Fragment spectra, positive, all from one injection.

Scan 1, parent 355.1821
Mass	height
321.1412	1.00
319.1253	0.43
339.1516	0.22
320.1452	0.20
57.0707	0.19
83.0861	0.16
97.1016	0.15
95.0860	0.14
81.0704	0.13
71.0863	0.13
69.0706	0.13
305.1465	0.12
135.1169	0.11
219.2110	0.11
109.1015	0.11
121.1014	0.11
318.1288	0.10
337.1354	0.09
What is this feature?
Losses from the precursor: H2O + NH3 to 320.1452. Small ions: 135.1169 C10H15+, 121.1014 C9H13+, 109.1015 C8H13+, 97.1016 C7H13+, 95.0860 C7H11+, 83.0861 C6H11+, 81.0704 C6H9+, 71.0863 C5H11+, 69.0706 C5H9+, 57.0707 C4H9+. Retention 1965 s.

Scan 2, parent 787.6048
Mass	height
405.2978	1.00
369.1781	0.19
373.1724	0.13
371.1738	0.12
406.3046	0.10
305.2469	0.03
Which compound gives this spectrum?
A weak lead: MG 20:2, C23H42O4, [2M+Na]+. Another ion of the same compound would help confirm this. Estimated probability 0.85. Retention 1965 s.
Annotated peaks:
  405.2978 C23H42NaO4+

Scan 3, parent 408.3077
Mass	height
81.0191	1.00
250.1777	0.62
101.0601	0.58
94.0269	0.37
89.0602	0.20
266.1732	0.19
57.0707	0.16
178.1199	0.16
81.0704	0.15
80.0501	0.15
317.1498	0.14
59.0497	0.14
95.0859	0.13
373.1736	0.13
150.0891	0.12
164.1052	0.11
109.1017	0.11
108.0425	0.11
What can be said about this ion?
Small ions: 109.1017 C8H13+, 101.0601 C5H9O2+, 95.0859 C7H11+, 89.0602 C4H9O2+, 81.0704 C6H9+, 80.0501 C5H6N+, 59.0497 C3H7O+. Commonly read as 89.0602 (polyethylene glycol unit), though other structures fit. Retention 1967 s.

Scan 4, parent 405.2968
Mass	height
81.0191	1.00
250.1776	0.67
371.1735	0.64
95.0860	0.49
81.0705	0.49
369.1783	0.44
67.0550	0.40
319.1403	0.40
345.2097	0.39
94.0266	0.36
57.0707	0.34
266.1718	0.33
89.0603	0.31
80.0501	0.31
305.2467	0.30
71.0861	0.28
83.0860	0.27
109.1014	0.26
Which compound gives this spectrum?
A weak lead: MG 20:2, C23H42O4, [M+Na]+. Another ion of the same compound would help confirm this. Estimated probability 0.52. Retention 1967 s.
Annotated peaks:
  57.0707 C4H9+
  67.0550 C5H7+
  71.0861 C5H11+
  81.0191 CH5O4+
  81.0705 C6H9+
  83.0860 C6H11+
  95.0860 C7H11+
  109.1014 C8H13+
  305.2467 C18H34NaO2+

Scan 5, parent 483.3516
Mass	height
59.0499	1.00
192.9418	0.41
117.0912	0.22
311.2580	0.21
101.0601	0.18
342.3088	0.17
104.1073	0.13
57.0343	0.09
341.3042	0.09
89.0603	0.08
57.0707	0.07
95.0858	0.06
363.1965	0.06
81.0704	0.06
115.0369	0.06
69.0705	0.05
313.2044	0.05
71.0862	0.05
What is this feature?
[M+H]+ of C24H50O9; probably PPG (8), CC(O)COC(C)COC(C)COC(C)COC(C)COC(C)COC(C)COC(C)CO or a near isomer. Class: Organooxygen compounds. Estimated probability 0.78. Retention 1967 s.
Chance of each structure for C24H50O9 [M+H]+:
  PPG (8), CC(O)COC(C)COC(C)COC(C)COC(C)COC(C)COC(C)COC(C)CO (21%)
  CC(O)COC(C)COC(C)COC(C)COCC(C)OCC(C)OCC(C)OCC(C)O (13%)
  none of these (66%)
Annotated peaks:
  57.0343 C3H5O+
  57.0707 C4H9+
  59.0499 C3H7O+
  69.0705 C5H9+
  71.0862 C5H11+
  81.0704 C6H9+
  89.0603 C4H9O2+
  95.0858 C7H11+
  101.0601 C5H9O2+
  117.0912 C6H13O2+

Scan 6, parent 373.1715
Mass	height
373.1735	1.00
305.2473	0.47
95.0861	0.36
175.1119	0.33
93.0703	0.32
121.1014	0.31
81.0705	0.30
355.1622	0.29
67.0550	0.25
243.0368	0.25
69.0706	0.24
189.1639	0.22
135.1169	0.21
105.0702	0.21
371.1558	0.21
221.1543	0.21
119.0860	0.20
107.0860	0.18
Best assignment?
Losses from the precursor: H2O to 355.1622. Small ions: 135.1169 C10H15+, 121.1014 C9H13+, 119.0860 C9H11+, 107.0860 C8H11+, 105.0702 C8H9+, 95.0861 C7H11+, 93.0703 C7H9+, 81.0705 C6H9+, 69.0706 C5H9+, 67.0550 C5H7+. Retention 1968 s.

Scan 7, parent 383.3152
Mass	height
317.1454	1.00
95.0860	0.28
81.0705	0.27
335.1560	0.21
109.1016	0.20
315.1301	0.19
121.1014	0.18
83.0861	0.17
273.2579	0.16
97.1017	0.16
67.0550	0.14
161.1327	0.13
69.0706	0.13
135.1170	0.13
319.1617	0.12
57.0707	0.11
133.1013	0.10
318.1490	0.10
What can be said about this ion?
Ion formula C23H43O4+; adduct and structure open. Class: Glycerolipids. Estimated probability 0.99. Retention 1969 s.
Annotated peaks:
  57.0707 C4H9+
  67.0550 C5H7+
  69.0706 C5H9+
  81.0705 C6H9+
  83.0861 C6H11+
  95.0860 C7H11+
  97.1017 C7H13+
  109.1016 C8H13+
  121.1014 C9H13+
  133.1013 C10H13+
  135.1170 C10H15+
  161.1327 C12H17+
  273.2579 C20H33+

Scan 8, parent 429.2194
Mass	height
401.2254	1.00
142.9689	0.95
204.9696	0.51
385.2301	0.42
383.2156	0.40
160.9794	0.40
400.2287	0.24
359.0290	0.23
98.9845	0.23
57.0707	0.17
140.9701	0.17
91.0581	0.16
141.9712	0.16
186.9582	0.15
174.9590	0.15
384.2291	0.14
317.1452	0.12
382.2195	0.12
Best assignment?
Losses from the precursor: CO to 401.2254, CO2 to 385.2301, CH2O2 to 383.2156. Small ions: 57.0707 C4H9+. Retention 1969 s.

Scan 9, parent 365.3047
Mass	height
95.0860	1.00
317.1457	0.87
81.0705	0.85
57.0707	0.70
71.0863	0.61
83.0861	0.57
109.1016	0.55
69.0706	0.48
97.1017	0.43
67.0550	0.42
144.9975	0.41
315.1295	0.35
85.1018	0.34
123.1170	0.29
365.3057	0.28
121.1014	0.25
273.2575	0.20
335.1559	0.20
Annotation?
A weak lead: MG 20:2, C23H42O4, [M+H-H2O]+. Estimated probability 0.67. Retention 1969 s.
Annotated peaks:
  57.0707 C4H9+
  67.0550 C5H7+
  69.0706 C5H9+
  71.0863 C5H11+
  81.0705 C6H9+
  83.0861 C6H11+
  85.1018 C6H13+
  95.0860 C7H11+
  97.1017 C7H13+
  109.1016 C8H13+
  121.1014 C9H13+
  123.1170 C9H15+
  365.3057 C23H41O3+ (precursor)

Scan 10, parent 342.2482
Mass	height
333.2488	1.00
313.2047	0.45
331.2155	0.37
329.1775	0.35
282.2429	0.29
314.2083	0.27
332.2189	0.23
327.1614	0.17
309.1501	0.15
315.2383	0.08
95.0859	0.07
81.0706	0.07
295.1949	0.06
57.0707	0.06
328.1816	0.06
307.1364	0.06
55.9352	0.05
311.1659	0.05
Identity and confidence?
Best ion formula, uncertain: C15H36NO7+. This spectrum alone may not be enough to confirm it. Much of the strong signal is not assigned to this ion. Retention 1969 s.

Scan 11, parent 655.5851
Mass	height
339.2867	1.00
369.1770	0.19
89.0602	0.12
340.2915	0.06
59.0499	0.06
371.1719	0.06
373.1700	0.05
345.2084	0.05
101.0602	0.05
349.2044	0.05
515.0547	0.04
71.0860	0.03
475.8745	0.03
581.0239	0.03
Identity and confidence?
Small ions: 89.0602 C4H9O2+, 59.0499 C3H7O+. Retention 1971 s.

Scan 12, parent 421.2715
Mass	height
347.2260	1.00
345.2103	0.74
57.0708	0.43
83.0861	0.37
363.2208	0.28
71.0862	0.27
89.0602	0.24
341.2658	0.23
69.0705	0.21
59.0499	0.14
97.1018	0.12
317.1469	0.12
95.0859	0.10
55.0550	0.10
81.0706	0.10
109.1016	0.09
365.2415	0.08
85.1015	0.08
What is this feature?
Best ion formula, uncertain: C23H42KO4+. Another ion of the same compound would help confirm this. Retention 1973 s.

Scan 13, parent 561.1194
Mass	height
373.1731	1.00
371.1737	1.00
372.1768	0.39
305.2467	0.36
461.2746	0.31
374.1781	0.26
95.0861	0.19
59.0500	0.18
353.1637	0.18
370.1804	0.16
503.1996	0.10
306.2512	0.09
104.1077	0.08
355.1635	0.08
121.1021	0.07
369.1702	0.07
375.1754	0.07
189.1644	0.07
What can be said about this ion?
Small ions: 121.1021 C9H13+, 104.1077 C5H14NO+, 95.0861 C7H11+. Retention 1974 s.

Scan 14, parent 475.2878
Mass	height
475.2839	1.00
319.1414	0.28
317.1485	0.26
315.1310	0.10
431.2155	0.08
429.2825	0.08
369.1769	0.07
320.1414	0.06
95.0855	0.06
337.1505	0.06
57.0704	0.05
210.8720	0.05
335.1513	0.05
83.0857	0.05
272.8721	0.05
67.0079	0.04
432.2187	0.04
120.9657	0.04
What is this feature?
Losses from the precursor: CH2O2 to 429.2825. Small ions: 95.0855 C7H11+, 83.0857 C6H11+, 57.0704 C4H9+. Retention 1975 s.

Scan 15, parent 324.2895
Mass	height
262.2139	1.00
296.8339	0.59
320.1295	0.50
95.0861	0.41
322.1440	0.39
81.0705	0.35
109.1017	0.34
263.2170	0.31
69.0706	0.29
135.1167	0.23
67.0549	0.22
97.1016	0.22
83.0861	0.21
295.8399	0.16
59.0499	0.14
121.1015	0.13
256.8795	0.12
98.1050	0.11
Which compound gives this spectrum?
Ion C20H38NO2+, likely [M+NH4]+ of C20H34O2; structure open. Retention 1977 s.

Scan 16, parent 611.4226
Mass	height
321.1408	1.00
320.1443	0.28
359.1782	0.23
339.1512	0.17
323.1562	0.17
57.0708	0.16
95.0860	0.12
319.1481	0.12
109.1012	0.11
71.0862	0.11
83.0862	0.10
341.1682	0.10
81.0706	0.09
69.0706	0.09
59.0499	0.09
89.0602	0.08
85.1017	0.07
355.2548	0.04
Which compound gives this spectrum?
Small ions: 109.1012 C8H13+, 95.0860 C7H11+, 89.0602 C4H9O2+, 85.1017 C6H13+, 83.0862 C6H11+, 81.0706 C6H9+, 71.0862 C5H11+, 69.0706 C5H9+, 59.0499 C3H7O+. Retention 1977 s.

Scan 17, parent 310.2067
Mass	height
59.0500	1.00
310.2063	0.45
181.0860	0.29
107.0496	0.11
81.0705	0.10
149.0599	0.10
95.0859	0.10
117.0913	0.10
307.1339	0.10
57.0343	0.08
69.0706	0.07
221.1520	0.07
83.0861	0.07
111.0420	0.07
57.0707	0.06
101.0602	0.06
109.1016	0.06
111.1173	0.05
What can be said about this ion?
Best ion formula, uncertain: C16H30NaO4+. The selected precursor is its M+1 isotope peak. Estimated probability 0.56. Retention 1977 s.

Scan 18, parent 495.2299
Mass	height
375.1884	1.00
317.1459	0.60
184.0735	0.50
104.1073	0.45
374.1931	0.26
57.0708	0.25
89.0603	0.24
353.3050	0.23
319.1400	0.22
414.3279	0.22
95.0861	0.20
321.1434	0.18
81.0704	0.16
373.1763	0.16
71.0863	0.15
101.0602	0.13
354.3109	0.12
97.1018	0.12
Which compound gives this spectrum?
Small ions: 104.1073 C5H14NO+, 101.0602 C5H9O2+, 97.1018 C7H13+, 95.0861 C7H11+, 89.0603 C4H9O2+, 81.0704 C6H9+, 71.0863 C5H11+. Commonly read as 104.1073 (choline), 89.0603 (polyethylene glycol unit), though other structures fit. Retention 1978 s.

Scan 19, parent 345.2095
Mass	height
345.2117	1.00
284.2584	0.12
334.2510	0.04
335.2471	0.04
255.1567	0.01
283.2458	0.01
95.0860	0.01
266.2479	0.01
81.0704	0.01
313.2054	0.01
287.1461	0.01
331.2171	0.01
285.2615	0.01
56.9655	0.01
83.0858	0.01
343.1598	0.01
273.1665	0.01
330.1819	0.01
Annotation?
Small ions: 95.0860 C7H11+, 83.0858 C6H11+, 81.0704 C6H9+. Retention 1981 s.

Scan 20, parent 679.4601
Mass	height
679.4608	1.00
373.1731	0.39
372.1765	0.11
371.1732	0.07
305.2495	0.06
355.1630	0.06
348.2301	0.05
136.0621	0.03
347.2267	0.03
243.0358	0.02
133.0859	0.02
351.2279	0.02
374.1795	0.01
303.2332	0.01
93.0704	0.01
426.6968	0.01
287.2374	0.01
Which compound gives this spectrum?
Likely PPG (11), CC(O)COC(C)COC(C)COC(C)COC(C)COC(C)COC(C)COC(C)COC(C)COC(C)COC(C)CO (C33H68O12, [M+Na]+). Class: Organooxygen compounds. Another ion of the same compound would help confirm this. Estimated probability 0.82. Retention 1981 s.
Annotated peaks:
  133.0859 C6H13O3+
  243.0358 C6H11O10+
  305.2495 C20H33O2+
  348.2301 C21H32O4+•
  373.1731 C14H29O11+
  679.4608 C33H68NaO12+ (precursor)

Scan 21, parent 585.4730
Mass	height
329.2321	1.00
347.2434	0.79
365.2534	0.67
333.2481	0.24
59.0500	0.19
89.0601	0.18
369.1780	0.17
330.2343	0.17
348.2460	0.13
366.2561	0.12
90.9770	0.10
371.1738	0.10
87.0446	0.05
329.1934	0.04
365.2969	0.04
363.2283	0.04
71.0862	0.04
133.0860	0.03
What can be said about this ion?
Small ions: 89.0601 C4H9O2+, 59.0500 C3H7O+. Commonly read as 89.0601 (polyethylene glycol unit), though other structures fit. Retention 1981 s.

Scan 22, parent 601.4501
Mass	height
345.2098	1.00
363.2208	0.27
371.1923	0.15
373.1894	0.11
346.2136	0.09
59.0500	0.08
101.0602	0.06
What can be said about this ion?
Small ions: 101.0602 C5H9O2+, 59.0500 C3H7O+. Retention 1982 s.

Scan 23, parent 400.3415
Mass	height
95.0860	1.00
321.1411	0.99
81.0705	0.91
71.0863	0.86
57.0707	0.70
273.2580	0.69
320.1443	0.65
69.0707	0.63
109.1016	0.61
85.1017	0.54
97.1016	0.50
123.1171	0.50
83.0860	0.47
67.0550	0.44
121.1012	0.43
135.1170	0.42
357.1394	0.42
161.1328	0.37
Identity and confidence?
A weak lead: MG 20:2, C23H42O4, [M+NH4]+. Estimated probability 0.92. Retention 1984 s.
Annotated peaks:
  57.0707 C4H9+
  67.0550 C5H7+
  69.0707 C5H9+
  71.0863 C5H11+
  81.0705 C6H9+
  83.0860 C6H11+
  85.1017 C6H13+
  95.0860 C7H11+
  97.1016 C7H13+
  109.1016 C8H13+
  121.1012 C9H13+
  123.1171 C9H15+
  135.1170 C10H15+
  161.1328 C12H17+
  273.2580 C20H33+

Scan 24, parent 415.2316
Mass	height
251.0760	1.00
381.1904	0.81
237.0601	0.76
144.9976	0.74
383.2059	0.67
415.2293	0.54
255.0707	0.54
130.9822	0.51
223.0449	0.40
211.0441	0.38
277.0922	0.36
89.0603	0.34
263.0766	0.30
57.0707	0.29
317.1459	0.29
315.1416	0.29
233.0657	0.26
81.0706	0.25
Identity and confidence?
Losses from the precursor: CH4O to 383.2059. Small ions: 89.0603 C4H9O2+, 81.0706 C6H9+. Commonly read as 89.0603 (polyethylene glycol unit), though other structures fit. Retention 1986 s.

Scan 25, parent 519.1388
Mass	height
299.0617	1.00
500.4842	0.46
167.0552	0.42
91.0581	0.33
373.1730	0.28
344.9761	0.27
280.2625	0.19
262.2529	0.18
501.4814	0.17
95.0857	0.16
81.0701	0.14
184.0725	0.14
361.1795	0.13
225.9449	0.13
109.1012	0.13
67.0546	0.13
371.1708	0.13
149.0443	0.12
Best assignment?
Likely metal adduct ion. Estimated probability 0.80. Retention 1986 s.

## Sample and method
Organism: Bathymodiolus puteoserpentis
Acquired on: Q Exactive
Study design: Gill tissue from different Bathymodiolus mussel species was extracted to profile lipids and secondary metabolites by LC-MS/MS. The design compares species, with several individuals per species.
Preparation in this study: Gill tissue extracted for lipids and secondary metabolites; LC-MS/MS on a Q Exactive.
Material: gill tissue
Data set: Bathymodiolus comp
Keywords: metabolomics
MassIVE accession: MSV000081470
